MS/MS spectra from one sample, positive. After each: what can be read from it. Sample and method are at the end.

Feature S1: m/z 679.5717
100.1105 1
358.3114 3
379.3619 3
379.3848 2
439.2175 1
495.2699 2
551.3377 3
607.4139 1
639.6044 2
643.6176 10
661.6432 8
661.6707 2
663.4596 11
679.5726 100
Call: Ion formula probably C42H76N2NaO3+. Another ion of the same compound would help confirm this. Elutes at 661 s.

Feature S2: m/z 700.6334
105.0703 4
131.0860 4
367.3005 3
384.3271 38 C26H42NO+
386.3452 3
388.3493 3
400.3114 5
401.3520 31 C26H45N2O+
664.5930 8
664.6249 6
665.5940 100 C44H77N2O2+
682.6290 5 C44H80N3O2+
682.6482 4
683.6074 23 C44H79N2O3+
Call: Ion formula probably C44H82N3O3+. Elutes at 664 s.

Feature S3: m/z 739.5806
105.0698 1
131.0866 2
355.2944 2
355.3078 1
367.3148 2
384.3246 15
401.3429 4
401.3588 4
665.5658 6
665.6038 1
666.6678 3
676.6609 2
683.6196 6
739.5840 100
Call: Fragments with one fitting formula: 131.0866 C10H11+, 105.0698 C8H9+. Elutes at 664 s.

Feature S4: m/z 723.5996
384.3235 2
665.5875 1 C43H78NaO3+
723.5985 100 C44H80N2NaO4+ (precursor)
Call: [M+Na]+ of C44H80N2O4; a weak lead is CCCCCCC(O)CCCCCCCCCCC(=O)NCc1cccc(CNC(=O)CCCCCCCCCCC(O)CCCCCC)c1 or something close to it. Another ion of the same compound would help confirm this. Elutes at 666 s.

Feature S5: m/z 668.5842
100.1105 9
105.0708 9 C8H9+
276.2330 9 C18H30NO+
350.3557 8
384.3274 12
385.3298 20 C23H45O4+
386.3405 34
387.3421 40
402.3529 15
402.3707 8
512.4383 10
632.6079 21
650.5687 100 C40H76NO5+
650.6414 54
Call: Ion formula probably C40H78NO6+. Elutes at 668 s.

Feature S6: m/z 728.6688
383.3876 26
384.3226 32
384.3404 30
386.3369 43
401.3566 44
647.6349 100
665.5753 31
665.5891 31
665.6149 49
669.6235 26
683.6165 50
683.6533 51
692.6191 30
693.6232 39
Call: Unknown. Elutes at 669 s.

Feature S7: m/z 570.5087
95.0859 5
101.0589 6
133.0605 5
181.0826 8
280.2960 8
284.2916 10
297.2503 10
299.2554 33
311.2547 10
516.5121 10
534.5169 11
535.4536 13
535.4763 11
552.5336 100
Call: Composition C34H68NO5+; not identified further. A better scan would help confirm this. Some main peaks are unassigned, so the spectrum may be mixed. Elutes at 669 s.

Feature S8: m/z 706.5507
57.0336 5 C3H5O+
95.0883 5
283.2704 8
299.2619 80 C21H33N+•
385.3316 18 C26H43NO+•
388.3493 41
509.4731 60 C36H61O+
509.5000 37 C36H63N+•
551.4995 70 C37H68K+
551.5115 24
551.5232 27 C39H67O+
688.6162 49
688.6476 100
Call: Ion formula probably C44H77KNO3+. Another ion of the same compound would help confirm this. Elutes at 669 s.

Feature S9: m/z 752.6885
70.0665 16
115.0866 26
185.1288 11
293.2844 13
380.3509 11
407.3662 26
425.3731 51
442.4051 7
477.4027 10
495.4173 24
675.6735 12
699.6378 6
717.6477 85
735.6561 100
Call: Ion formula probably C50H90NO3+. A better scan would help confirm this. Elutes at 671 s.

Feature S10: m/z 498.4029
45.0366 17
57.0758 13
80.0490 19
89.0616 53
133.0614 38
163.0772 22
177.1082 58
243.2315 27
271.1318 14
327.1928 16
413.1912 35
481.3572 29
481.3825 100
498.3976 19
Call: No confident match or formula. Elutes at 675 s.

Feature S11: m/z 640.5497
95.0874 8
125.1351 8
177.1642 6 C13H21+
217.1953 7 C16H25+
219.2072 27
237.2208 24 C16H29O+
283.2701 25
291.2325 58 C19H31O2+
309.2407 100 C19H33O3+
313.2693 8
402.3603 7 C23H48NO4+
577.5431 11
605.5078 71
616.5248 12
Call: Ion formula probably C38H74NO6+. A better scan would help confirm this. Elutes at 676 s.
Ranked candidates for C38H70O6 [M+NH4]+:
- CCCCCCC(O)CC=CCCCCCCCC(=O)OCCOC(=O)CCCCCCCC=CCC(O)CCCCCC, p=0.08
- other, p=0.92

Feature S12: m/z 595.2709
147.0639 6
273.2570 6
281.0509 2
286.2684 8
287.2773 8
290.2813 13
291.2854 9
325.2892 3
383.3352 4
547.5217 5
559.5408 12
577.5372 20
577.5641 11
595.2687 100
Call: Ion formula probably C28H44NaO12+. Another ion of the same compound would help confirm this. Elutes at 676 s.

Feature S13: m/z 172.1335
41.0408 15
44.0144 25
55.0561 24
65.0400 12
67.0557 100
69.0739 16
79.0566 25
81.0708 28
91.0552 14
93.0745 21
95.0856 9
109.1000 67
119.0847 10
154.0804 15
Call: Composition C9H18NO2+; not identified further. A better scan would help confirm this. Elutes at 677 s.

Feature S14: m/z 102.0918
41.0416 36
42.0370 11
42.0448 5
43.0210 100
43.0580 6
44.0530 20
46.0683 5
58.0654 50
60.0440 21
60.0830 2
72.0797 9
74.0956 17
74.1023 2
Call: Composition C5H12NO+; not identified further. Some main peaks are unassigned, so the spectrum may be mixed. Elutes at 678 s.

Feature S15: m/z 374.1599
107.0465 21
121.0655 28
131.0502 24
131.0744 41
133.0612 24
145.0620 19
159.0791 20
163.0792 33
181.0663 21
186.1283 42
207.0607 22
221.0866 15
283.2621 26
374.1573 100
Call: C20H24NO6+; most likely C20H23NO6 as [M+H]+. No structure assigned. Elutes at 679 s.

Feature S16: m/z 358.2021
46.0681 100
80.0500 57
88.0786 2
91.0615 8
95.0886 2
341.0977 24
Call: Ion formula probably C21H28NO4+. Some main peaks are unassigned, so the spectrum may be mixed. Elutes at 681 s.

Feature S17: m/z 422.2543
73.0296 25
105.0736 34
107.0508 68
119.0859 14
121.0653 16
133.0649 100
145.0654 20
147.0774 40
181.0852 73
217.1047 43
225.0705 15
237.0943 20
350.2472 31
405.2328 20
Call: Fragments with one fitting formula: 119.0859 C9H11+, 73.0296 C3H5O2+. Elutes at 682 s.

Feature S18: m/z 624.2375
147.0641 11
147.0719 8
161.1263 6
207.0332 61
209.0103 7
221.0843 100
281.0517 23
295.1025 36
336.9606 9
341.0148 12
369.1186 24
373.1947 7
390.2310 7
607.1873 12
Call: Reads as siloxane background ion. Elutes at 683 s.

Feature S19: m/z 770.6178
177.1268 13 C12H17O+
304.2981 47 C21H38N+
382.3423 14
572.5143 25 C38H68O3+•
572.5398 49 C38H70NO2+
572.5709 14
590.5553 57 C38H72NO3+
590.5728 29
645.6072 12
735.5720 10 C44H79O8+
752.5771 58 C44H80O9+•
752.6006 100 C44H82NO8+
752.6584 10
753.7178 31
Call: C44H84NO9+; most likely C44H83NO9 as [M+H]+. No structure assigned. Elutes at 686 s.

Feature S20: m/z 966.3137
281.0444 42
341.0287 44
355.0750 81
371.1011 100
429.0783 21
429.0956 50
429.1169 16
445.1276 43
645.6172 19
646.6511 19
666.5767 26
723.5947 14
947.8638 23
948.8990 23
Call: Reads as siloxane background ion. A better scan would help confirm this. Elutes at 686 s.

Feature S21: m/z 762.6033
184.0752 42 C12H10NO+
384.3323 21
385.3442 23 C27H45O+
386.3395 24
401.3531 14
402.3596 36 C23H48NO4+
667.5667 13 C37H80O7P+
667.6023 100
685.6116 34
703.6157 70
703.6605 15
704.6529 15
717.6326 15
745.3842 24
Call: Ion formula probably C42H85NO8P+. Elutes at 688 s.

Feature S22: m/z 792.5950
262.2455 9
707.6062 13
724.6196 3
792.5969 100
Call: Composition C44H83NNaO9+; not identified further. Another ion of the same compound would help confirm this. Elutes at 691 s.

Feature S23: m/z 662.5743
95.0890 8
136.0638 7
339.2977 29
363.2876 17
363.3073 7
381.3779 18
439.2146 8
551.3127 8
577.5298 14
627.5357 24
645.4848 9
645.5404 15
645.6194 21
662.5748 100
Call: Ion formula probably C41H76NO5+. Elutes at 693 s.

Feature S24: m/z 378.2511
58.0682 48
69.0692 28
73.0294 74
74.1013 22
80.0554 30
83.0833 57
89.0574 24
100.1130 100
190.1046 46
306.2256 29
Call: Fragments with one fitting formula: 100.1130 C6H14N+, 73.0294 C3H5O2+, 69.0692 C5H9+. Elutes at 694 s.

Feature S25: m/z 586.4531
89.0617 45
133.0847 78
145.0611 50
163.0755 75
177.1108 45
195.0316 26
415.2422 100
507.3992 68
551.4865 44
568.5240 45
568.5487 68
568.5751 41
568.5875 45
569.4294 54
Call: Ion formula probably C29H64NO10+. Elutes at 695 s.

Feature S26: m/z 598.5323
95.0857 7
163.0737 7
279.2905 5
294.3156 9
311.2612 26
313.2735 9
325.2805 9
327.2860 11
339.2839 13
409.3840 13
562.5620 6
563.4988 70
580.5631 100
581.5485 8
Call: Precursor loses H2O + NH3 to 563.4988. Fragments with one fitting formula: 95.0857 C7H11+. Elutes at 695 s.

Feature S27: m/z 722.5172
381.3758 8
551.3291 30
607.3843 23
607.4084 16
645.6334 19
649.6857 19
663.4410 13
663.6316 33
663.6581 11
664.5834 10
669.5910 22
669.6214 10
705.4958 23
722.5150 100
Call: Precursor loses C3H9N to 663.4410. Elutes at 695 s.

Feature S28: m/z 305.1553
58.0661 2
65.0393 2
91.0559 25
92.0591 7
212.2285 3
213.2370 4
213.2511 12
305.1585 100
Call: Fragments with one fitting formula: 65.0393 C5H5+, 58.0661 C3H8N+. Elutes at 696 s.

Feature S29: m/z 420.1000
73.0671 43
80.0505 31
105.0694 31 C8H9+
107.0483 40 C7H7O+
111.0473 21 C6H6FN+•
119.0882 53
133.0670 51 C6H10FO2+
145.0659 20
147.0822 30 C7H12FO2+
163.0751 90 C10H11O2+
171.1370 32
173.0827 16 C11H11NO+•
215.1269 36
335.1208 100
Call: Ion formula probably C19H16F6NO3+. Elutes at 696 s.
Ranked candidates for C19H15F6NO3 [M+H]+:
- COc1ccc(C(C)=O)cc1CC(=O)Nc1cc(C(F)(F)F)cc(C(F)(F)F)c1, p=0.21
- other, p=0.79

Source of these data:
Instrument: TripleTOF 5600
Study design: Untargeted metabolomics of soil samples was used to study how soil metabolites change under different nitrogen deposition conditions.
Run details: method: positive mode, TripleTOF 5600; run type: pooled QC
Title: Nitrogen deposition soil samples
Keywords: untargeted soil metabolomics
Repository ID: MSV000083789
